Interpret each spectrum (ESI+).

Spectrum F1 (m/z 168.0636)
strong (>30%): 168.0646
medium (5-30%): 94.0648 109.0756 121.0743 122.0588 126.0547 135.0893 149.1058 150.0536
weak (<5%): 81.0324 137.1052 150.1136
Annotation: C8H10NO3+; most likely C8H9NO3 as [M+H]+. No structure assigned. This scan alone may not settle the call. RT = 308 s.
Annotated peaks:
  m/z 168.0646 C8H10NO3+ (precursor)
  m/z 150.0536 C8H8NO2+
  m/z 126.0547 C6H8NO2+
  m/z 122.0588 C7H8NO+
  m/z 94.0648 C6H8N+
  m/z 81.0324 C5H5O+
Candidates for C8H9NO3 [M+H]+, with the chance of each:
  16% 2-acetyl-3-hydroxy-1-methylpyridin-4-one, CC(=O)c1c(O)c(=O)ccn1C
  84% something else

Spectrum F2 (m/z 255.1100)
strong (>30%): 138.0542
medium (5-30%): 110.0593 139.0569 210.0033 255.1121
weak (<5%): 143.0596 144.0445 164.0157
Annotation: C15H15N2O2+; most likely C15H14N2O2 as [M+H]+. No structure assigned. Class: Indoles and derivatives. This scan alone may not settle the call. RT = 305 s.
Annotated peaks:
  m/z 255.1121 C15H15N2O2+ (precursor)
  m/z 138.0542 C7H8NO2+
  m/z 110.0593 C6H8NO+
Candidates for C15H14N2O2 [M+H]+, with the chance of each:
  7% O=C1NCCC=C1CC(=O)c1c[nH]c2ccccc12
  3% Cn1cc(O)c(=O)cc1Cn1cc2ccccc2c1 (in silico)
  90% something else

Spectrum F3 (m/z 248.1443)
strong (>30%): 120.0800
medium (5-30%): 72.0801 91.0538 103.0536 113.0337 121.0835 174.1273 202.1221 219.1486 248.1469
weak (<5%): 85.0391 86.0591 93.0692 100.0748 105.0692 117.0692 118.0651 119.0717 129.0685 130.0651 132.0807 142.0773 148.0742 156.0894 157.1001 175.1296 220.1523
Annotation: Candidate ion formulas, none certain: C15H22NS+ 0.63. The first would be C15H21NS as [M+H]+. Assuming C15H22NS+: fragment formulas: 174.1273 C12H16N+, 120.0800 C8H10N+, 117.0692 C9H9+, 105.0692 C8H9+, 103.0536 C8H7+, 91.0538 C7H7+, 72.0801 C4H10N+. RT = 321 s

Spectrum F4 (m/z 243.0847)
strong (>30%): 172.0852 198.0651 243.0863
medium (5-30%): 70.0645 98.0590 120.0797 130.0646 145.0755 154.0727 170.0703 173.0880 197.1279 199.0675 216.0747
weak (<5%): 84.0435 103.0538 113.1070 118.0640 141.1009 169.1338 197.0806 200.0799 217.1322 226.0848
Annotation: [M+H]+ of C12H10N4O2: lumichrome, Cc1cc2nc3[nH]c(=O)[nH]c(=O)c3nc2cc1C. RT = 304 s

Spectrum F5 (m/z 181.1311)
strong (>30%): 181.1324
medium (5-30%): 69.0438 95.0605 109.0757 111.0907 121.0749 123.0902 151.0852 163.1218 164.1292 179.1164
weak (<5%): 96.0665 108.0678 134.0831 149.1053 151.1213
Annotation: Best ion formula, uncertain: C10H17N2O+. RT = 304 s.
Annotated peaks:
  m/z 181.1324 C10H17N2O+ (precursor)
  m/z 163.1218 C10H15N2+
  m/z 151.0852 C8H11N2O+
  m/z 134.0831 C8H10N2+•
  m/z 121.0749 C7H9N2+
  m/z 111.0907 C6H11N2+
  m/z 109.0757 C6H9N2+
  m/z 108.0678 C6H8N2+•
  m/z 95.0605 C5H7N2+
  m/z 69.0438 C3H5N2+

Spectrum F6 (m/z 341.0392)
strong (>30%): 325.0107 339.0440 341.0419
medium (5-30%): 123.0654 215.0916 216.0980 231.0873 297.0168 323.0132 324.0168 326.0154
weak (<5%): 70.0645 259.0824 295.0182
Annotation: [M+H]+ of C13H15BrN4O2; best candidate, uncertain: Brodimoprim, COc1cc(Cc2cnc(N)nc2N)cc(OC)c1Br. What was isolated is the M+2 isotope of that ion. RT = 309 s

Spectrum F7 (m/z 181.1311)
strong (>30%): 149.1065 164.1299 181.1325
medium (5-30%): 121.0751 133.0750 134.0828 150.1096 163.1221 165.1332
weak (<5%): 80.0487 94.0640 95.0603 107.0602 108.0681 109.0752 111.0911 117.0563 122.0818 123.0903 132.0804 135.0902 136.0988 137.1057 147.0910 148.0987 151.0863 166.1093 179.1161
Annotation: C10H17N2O+; most likely C10H16N2O as [M+H]+. No structure assigned. RT = 319 s.
Annotated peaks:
  m/z 181.1325 C10H17N2O+ (precursor)
  m/z 164.1299 C10H16N2+•
  m/z 163.1221 C10H15N2+
  m/z 149.1065 C9H13N2+
  m/z 133.0750 C8H9N2+
  m/z 121.0751 C7H9N2+
Candidates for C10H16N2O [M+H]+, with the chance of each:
  36% 1-oxido-2,5-di(propan-2-yl)pyrazin-1-ium, CC(C)c1c[n+]([O-])c(C(C)C)cn1
  64% something else

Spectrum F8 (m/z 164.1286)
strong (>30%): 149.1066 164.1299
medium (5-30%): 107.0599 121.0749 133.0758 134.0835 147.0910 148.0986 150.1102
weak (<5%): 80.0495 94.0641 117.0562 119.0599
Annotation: Small ions: 149.1066 C9H13N2+, 107.0599 C6H7N2+, 94.0641 C6H8N+. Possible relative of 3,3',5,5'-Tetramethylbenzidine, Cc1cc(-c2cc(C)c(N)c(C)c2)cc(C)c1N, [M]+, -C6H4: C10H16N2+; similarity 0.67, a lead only. RT = 322 s

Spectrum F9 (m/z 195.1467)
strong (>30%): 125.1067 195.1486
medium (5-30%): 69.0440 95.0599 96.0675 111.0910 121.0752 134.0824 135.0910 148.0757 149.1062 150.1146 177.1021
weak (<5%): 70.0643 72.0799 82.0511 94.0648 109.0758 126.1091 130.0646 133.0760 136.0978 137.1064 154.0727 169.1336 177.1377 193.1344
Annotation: Best ion formula, uncertain: C11H19N2O+. This scan alone may not settle the call. RT = 299 s.
Annotated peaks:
  m/z 195.1486 C11H19N2O+ (precursor)
  m/z 177.1377 C11H17N2+
  m/z 169.1336 C9H17N2O+
  m/z 150.1146 C9H14N2+•
  m/z 149.1062 C9H13N2+
  m/z 137.1064 C8H13N2+
  m/z 135.0910 C8H11N2+
  m/z 133.0760 C8H9N2+
  m/z 125.1067 C7H13N2+
  m/z 121.0752 C7H9N2+
  m/z 111.0910 C6H11N2+
  m/z 109.0758 C6H9N2+
  m/z 95.0599 C5H7N2+
  m/z 94.0648 C6H8N+
  m/z 72.0799 C4H10N+
  m/z 70.0643 C4H8N+
  m/z 69.0440 C3H5N2+

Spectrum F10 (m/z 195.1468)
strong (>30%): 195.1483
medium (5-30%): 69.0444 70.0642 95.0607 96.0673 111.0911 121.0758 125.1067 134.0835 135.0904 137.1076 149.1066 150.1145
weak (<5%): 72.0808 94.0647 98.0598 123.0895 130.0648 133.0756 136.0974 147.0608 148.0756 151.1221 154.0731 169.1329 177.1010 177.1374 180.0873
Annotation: Ion formula C11H19N2O+; adduct and structure open. This scan alone may not settle the call. RT = 301 s.
Annotated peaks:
  m/z 195.1483 C11H19N2O+ (precursor)
  m/z 177.1374 C11H17N2+
  m/z 169.1329 C9H17N2O+
  m/z 151.1221 C9H15N2+
  m/z 150.1145 C9H14N2+•
  m/z 149.1066 C9H13N2+
  m/z 137.1076 C8H13N2+
  m/z 135.0904 C8H11N2+
  m/z 134.0835 C8H10N2+•
  m/z 133.0756 C8H9N2+
  m/z 125.1067 C7H13N2+
  m/z 121.0758 C7H9N2+
  m/z 111.0911 C6H11N2+
  m/z 98.0598 C5H8NO+
  m/z 95.0607 C5H7N2+
  m/z 94.0647 C6H8N+
  m/z 72.0808 C4H10N+
  m/z 70.0642 C4H8N+
  m/z 69.0444 C3H5N2+

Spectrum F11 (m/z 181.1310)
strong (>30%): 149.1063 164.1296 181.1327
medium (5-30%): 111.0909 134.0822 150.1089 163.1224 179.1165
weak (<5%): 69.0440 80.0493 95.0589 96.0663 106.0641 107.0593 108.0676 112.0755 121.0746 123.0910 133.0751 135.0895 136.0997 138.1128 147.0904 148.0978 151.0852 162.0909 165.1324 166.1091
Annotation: C10H17N2O+; most likely C10H16N2O as [M+H]+. No structure assigned. RT = 318 s.
Annotated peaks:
  m/z 181.1327 C10H17N2O+ (precursor)
  m/z 164.1296 C10H16N2+•
  m/z 163.1224 C10H15N2+
  m/z 151.0852 C8H11N2O+
  m/z 149.1063 C9H13N2+
  m/z 133.0751 C8H9N2+
  m/z 123.0910 C7H11N2+
  m/z 111.0909 C6H11N2+
  m/z 69.0440 C3H5N2+
Candidates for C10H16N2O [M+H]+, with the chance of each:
  36% 1-oxido-2,5-di(propan-2-yl)pyrazin-1-ium, CC(C)c1c[n+]([O-])c(C(C)C)cn1
  64% something else

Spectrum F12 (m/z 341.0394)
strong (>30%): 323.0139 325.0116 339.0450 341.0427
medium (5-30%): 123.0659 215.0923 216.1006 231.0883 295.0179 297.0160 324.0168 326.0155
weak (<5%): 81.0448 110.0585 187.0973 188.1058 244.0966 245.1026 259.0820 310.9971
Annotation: [M+H]+ of C13H15BrN4O2; best candidate, uncertain: Brodimoprim, COc1cc(Cc2cnc(N)nc2N)cc(OC)c1Br. What was isolated is the M+2 isotope of that ion. RT = 313 s

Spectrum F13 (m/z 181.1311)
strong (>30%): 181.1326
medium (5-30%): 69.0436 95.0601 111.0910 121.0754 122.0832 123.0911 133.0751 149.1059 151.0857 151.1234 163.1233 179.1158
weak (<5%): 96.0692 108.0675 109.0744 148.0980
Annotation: Best ion formula, uncertain: C10H17N2O+. RT = 305 s.
Annotated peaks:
  m/z 181.1326 C10H17N2O+ (precursor)
  m/z 163.1233 C10H15N2+
  m/z 151.1234 C9H15N2+
  m/z 151.0857 C8H11N2O+
  m/z 133.0751 C8H9N2+
  m/z 123.0911 C7H11N2+
  m/z 122.0832 C7H10N2+•
  m/z 121.0754 C7H9N2+
  m/z 111.0910 C6H11N2+
  m/z 108.0675 C6H8N2+•
  m/z 95.0601 C5H7N2+
  m/z 69.0436 C3H5N2+

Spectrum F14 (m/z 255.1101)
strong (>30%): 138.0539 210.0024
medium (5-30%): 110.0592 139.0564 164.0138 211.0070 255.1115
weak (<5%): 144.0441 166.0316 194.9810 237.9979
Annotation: C15H15N2O2+; most likely C15H14N2O2 as [M+H]+. No structure assigned. Class: Indoles and derivatives. This scan alone may not settle the call. RT = 308 s.
Annotated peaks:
  m/z 255.1115 C15H15N2O2+ (precursor)
  m/z 138.0539 C7H8NO2+
  m/z 110.0592 C6H8NO+
Candidates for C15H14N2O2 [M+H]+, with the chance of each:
  7% O=C1NCCC=C1CC(=O)c1c[nH]c2ccccc12
  3% Cn1cc(O)c(=O)cc1Cn1cc2ccccc2c1 (in silico)
  90% something else

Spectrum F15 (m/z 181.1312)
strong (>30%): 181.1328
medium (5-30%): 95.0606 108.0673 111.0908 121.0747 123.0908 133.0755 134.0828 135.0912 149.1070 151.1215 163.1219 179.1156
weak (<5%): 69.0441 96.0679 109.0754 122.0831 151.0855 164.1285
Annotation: Best ion formula, uncertain: C10H17N2O+. RT = 307 s.
Annotated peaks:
  m/z 181.1328 C10H17N2O+ (precursor)
  m/z 163.1219 C10H15N2+
  m/z 151.0855 C8H11N2O+
  m/z 149.1070 C9H13N2+
  m/z 135.0912 C8H11N2+
  m/z 134.0828 C8H10N2+•
  m/z 133.0755 C8H9N2+
  m/z 123.0908 C7H11N2+
  m/z 122.0831 C7H10N2+•
  m/z 121.0747 C7H9N2+
  m/z 111.0908 C6H11N2+
  m/z 109.0754 C6H9N2+
  m/z 108.0673 C6H8N2+•
  m/z 95.0606 C5H7N2+
  m/z 69.0441 C3H5N2+

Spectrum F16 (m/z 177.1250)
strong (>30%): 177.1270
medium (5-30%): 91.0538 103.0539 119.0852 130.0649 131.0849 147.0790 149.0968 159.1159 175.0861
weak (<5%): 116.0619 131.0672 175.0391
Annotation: C12H17O+; most likely C12H16O as [M+H]+. No structure assigned. RT = 312 s.
Annotated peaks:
  m/z 177.1270 C12H17O+ (precursor)
  m/z 159.1159 C12H15+
  m/z 131.0849 C10H11+
  m/z 119.0852 C9H11+
  m/z 116.0619 C9H8+•
  m/z 103.0539 C8H7+
  m/z 91.0538 C7H7+

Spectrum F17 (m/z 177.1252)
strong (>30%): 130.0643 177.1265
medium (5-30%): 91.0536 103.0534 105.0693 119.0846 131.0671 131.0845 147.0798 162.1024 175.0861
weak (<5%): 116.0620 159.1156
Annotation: C12H17O+; most likely C12H16O as [M+H]+. No structure assigned. RT = 309 s

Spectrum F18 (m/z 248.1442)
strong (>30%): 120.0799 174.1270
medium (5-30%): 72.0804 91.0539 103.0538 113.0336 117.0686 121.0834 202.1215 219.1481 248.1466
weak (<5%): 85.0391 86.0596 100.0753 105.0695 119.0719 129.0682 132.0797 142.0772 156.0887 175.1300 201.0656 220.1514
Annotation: Small ions: 174.1270 C12H16N+, 120.0799 C8H10N+, 103.0538 C8H7+, 91.0539 C7H7+, 72.0804 C4H10N+. Often a marker: 120.0799 (phenylalanine immonium); isomers are possible. Candidate ion formulas, none certain: C15H22NS+ 0.33. RT = 319 s

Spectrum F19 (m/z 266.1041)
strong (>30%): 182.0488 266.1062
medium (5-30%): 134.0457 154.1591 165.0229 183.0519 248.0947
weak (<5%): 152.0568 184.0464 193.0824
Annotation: [M+H]+ of C11H15N5OS, probably CSc1nc(NCC=C(C)CO)c2[nH]cnc2n1. Class: Imidazopyrimidines. RT = 299 s.
Annotated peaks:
  m/z 266.1062 C11H16N5OS+ (precursor)
  m/z 248.0947 C11H14N5S+
  m/z 182.0488 C6H8N5S+
  m/z 165.0229 C6H5N4S+
  m/z 152.0568 C5H6N5O+
  m/z 134.0457 C5H4N5+
Candidates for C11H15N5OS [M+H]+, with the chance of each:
  73% CSc1nc(NCC=C(C)CO)c2[nH]cnc2n1
  27% something else

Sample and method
Source: Burkholderia
Mass spectrometer: impact
Medium: LB
Extract: ethyl acetate
Strain: Burkholderia cenocepacia K56-2
Time: 48 h
Genotype: wild type
Project: Burkholderia trimethoprim LB
Keywords: Burkholderia, Trimethoprim
